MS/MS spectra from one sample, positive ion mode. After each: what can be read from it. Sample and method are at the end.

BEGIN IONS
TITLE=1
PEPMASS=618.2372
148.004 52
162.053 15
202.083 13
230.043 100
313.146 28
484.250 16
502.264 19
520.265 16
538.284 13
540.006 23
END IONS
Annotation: C26H45NNaO10S2+; most likely C26H45NO10S2 as [M+Na]+. No structure assigned. This scan alone may not settle the call. Elutes at 5.8 min.
Peak formulas, by exact mass: 538.284: C26H45NNaO7S+; 162.053: C7H9NNaO2+
Chance of each structure for C26H45NO10S2 [M+Na]+: 3-Sulfocholyltaurine, CC(CCC(=O)NCCS(=O)(=O)O)C1CCC2C3C(O)CC4CC(OS(=O)(=O)O)CCC4(C)C3CC(O)C12C (0.07); CC(CCC(=O)NCCS(=O)(=O)O)C1C(O)CC2C3C(O)CC4CC(OS(=O)(=O)O)CCC4(C)C3CCC21C (in silico) (0.06); other (0.87)

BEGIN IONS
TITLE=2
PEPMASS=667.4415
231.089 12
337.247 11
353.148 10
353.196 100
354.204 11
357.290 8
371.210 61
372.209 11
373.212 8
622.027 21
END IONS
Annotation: No confident formula. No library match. Elutes at 5.8 min.

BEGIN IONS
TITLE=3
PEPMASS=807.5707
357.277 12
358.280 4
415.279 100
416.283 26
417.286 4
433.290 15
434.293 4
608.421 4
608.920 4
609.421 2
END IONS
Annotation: Ion formula C48H80NaO8+; adduct and structure open. This scan alone may not settle the call. Elutes at 6.2 min.

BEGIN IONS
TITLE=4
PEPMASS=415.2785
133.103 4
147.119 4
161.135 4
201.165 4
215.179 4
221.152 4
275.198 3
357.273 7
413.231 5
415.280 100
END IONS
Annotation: Low-mass fragments fit 161.135 C12H17+, 147.119 C11H15+. No confident formula. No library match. Elutes at 6.2 min.

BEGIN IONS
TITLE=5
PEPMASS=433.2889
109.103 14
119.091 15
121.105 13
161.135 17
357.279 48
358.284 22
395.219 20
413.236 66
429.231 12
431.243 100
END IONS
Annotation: Ion formula probably C24H42NaO5+. This ion alone may not settle the call. Some main peaks are unassigned, so the spectrum may be mixed. Elutes at 6.2 min.

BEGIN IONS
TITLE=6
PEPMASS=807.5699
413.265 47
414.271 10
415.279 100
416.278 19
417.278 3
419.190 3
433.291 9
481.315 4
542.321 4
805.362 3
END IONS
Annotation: Ion formula C48H80NaO8+; adduct and structure open. Elutes at 6.3 min.

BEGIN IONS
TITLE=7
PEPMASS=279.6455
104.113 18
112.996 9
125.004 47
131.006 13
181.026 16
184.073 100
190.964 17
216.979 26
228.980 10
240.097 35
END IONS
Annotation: Likely inorganic or metal-containing ion. This scan alone may not settle the call. Elutes at 6.3 min.

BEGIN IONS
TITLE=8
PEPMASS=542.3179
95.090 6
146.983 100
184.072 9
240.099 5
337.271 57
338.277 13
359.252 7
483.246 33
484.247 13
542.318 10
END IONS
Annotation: C26H50NNaO7P+; most likely C26H50NO7P as [M+Na]+. No structure assigned. Likely class: Glycerophospholipids. Elutes at 6.3 min.
Peak formulas, by exact mass: 337.271: C19H38NaO3+; 146.983: C2H5NaO4P+

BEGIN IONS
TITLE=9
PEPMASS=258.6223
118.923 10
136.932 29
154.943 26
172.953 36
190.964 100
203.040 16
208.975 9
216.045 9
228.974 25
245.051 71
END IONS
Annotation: Likely inorganic or metal-containing ion. This scan alone may not settle the call. Elutes at 6.3 min.

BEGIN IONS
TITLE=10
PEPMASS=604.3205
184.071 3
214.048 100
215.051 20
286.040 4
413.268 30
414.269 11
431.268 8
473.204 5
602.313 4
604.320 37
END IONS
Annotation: Ion formula probably C34H47NNaO7+. Elutes at 6.3 min.
Peak formulas, by exact mass: 214.048: C10H9NNaO3+
Chance of each structure for C34H47NO7 [M+Na]+: CC(CCC(=O)O)C1CCC2C3C(O)CC4CC(OC(=O)CC5C(=O)Nc6ccccc65)CCC4(C)C3CC(O)C12C (in silico) (0.23); other (0.77)

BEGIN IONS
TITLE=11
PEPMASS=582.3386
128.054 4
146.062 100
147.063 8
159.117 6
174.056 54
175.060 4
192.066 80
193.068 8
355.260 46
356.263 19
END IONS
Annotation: C34H48NO7+; most likely C34H47NO7 as [M+H]+. No structure assigned. This scan alone may not settle the call. Elutes at 6.4 min.
Peak formulas, by exact mass: 192.066: C10H10NO3+; 174.056: C10H8NO2+; 159.117: C12H15+
Chance of each structure for C34H47NO7 [M+H]+: CC(CCC(=O)O)C1CCC2C3C(O)CC4CC(OC(=O)CC5C(=O)Nc6ccccc65)CCC4(C)C3CC(O)C12C (in silico) (0.15); other (0.85)

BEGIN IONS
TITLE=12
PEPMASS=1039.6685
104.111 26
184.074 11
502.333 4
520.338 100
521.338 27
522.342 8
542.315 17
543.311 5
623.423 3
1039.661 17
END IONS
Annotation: Ion formula probably C52H101N2O14P2+. Some main peaks are unassigned, so the spectrum may be mixed. Elutes at 6.4 min.

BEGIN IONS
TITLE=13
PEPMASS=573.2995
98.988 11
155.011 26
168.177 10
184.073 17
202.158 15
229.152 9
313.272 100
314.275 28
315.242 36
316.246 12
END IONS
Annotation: Low-mass fragments fit 168.177 C11H22N+. No confident formula. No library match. Elutes at 6.5 min.

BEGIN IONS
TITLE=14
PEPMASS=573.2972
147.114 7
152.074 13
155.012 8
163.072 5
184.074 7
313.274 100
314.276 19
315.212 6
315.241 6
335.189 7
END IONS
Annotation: Tentatively the lipid LPI 16:0 (C25H49O12P, [M+H]+). Elutes at 6.5 min.
Peak formulas, by exact mass: 313.274: C19H37O3+; 155.012: C3H8O5P+

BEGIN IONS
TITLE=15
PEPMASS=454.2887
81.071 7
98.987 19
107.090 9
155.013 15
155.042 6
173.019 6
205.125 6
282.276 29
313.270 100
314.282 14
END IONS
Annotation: Ion formula C21H45NO7P+; adduct and structure open. This scan alone may not settle the call. Elutes at 6.6 min.

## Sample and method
Source: Mus musculus
Mass spectrometer: maXis 4G
Study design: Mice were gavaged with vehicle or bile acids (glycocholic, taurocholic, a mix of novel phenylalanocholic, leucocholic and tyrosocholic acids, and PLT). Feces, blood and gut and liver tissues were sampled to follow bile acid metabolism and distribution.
Extract: methanol-water (7:3)
Time: time point 3
Treatment: phenylalanocholic, leucocholic and tyrosocholic acid gavage
Material: feces
Project: Bile acids gavage experiment
